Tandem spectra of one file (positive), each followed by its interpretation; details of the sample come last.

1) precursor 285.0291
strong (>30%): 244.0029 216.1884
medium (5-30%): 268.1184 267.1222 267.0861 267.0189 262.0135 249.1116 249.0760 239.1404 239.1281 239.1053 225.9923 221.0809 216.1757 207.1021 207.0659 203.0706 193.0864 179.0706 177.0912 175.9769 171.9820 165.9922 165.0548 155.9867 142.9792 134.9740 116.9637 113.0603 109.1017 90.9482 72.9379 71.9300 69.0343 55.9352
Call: Precursor loses H2O to 267.0189. Fragments with one fitting formula: 113.0603 C6H9O2+, 69.0343 C4H5O+. Retention time: 194 s.

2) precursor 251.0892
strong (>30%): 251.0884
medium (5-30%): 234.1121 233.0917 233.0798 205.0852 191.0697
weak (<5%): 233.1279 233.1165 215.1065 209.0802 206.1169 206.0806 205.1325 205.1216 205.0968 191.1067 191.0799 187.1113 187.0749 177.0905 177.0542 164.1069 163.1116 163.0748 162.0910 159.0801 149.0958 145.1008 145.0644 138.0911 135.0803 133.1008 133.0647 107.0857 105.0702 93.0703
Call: Precursor loses H2O to 233.0798, CH2O2 to 205.0852, C2H4O2 to 191.0697, C2H2O3 to 177.0905. Tentative composition C11H16NaO5+. Another ion of the same compound would help confirm this. Retention time: 196 s.

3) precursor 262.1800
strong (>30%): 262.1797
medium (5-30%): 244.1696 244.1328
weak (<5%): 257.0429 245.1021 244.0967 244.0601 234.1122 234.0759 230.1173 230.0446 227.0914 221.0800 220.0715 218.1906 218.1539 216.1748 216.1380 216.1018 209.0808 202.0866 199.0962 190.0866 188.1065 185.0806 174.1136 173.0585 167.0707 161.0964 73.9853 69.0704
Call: Precursor loses H2O to 244.1696, C2H6O to 216.1380. Assigned ions: 244.1696 C16H22NO+, 216.1748 C15H22N+, 216.1380 C14H18NO+. Ion C16H24NO2+, likely [M+H]+ of C16H23NO2; structure open. Retention time: 196 s.

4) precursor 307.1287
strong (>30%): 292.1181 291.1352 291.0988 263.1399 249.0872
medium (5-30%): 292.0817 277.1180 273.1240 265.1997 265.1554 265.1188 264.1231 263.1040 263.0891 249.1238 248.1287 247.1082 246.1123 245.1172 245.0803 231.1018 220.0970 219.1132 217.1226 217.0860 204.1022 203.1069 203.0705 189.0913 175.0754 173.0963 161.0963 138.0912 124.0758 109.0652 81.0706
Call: Precursor loses CH2O to 277.1180, C2H2O to 265.1188, HNCO to 264.1231, CO2 to 263.1399. Assigned ions: 291.0988 C14H15N2O5+, 263.1399 C14H19N2O3+, 249.0872 C12H13N2O4+. Tentative composition C15H19N2O5+. Confidence 0.60. Retention time: 196 s.
Possible structures for C15H18N2O5 [M+H]+ (probability): 0.12 Carbobenzoxyglycyl-proline, O=C(NCC(=O)N1CCCC1C(=O)O)OCc1ccccc1; 0.05 COc1cc(OC)c2c(c1)C(=O)NN1C(=O)OC(C)(C)C21C; 0.83 something else

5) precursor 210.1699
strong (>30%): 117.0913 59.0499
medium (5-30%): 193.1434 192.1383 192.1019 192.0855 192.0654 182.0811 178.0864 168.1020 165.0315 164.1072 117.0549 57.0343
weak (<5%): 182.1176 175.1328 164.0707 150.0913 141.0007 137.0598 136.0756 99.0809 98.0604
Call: Precursor loses NH3 to 193.1434. Assigned ions: 193.1434 C9H21O4+, 117.0913 C6H13O2+, 59.0499 C3H7O+. Tentative composition C9H24NO4+. Confidence 0.85. Retention time: 197 s.
Possible structures for C9H20O4 [M+NH4]+ (probability): 0.15 2-[2-(2-hydroxypropoxy)propoxy]propan-1-ol, CC(O)COC(C)COC(C)CO; 0.85 something else

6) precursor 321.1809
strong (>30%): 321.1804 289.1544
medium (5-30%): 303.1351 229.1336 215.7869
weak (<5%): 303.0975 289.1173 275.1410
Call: Reads as metal adduct ion. Confidence 0.55. Retention time: 198 s.

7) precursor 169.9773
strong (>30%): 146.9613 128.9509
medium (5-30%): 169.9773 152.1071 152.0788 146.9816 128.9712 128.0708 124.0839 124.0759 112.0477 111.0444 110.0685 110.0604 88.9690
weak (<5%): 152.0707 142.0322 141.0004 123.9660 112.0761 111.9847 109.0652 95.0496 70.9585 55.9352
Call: Reads as inorganic or metal-containing ion. Confidence 0.80. Retention time: 202 s.

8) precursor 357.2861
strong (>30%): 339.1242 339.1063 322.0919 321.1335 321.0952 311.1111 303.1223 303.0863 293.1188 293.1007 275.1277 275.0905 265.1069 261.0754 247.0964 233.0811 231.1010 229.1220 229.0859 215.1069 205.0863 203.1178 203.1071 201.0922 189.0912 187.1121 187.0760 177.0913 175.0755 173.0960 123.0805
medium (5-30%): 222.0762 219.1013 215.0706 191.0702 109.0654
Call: Tentative composition C18H37N4O3+. Another ion of the same compound would help confirm this. Some main peaks are unassigned, so the spectrum may be mixed. Retention time: 203 s.

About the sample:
Source given for the study: environmental samples
This injection: method: laboratory 8; material: algae extract 45% in marine DOM; extract: PPL solid-phase extraction
Dataset: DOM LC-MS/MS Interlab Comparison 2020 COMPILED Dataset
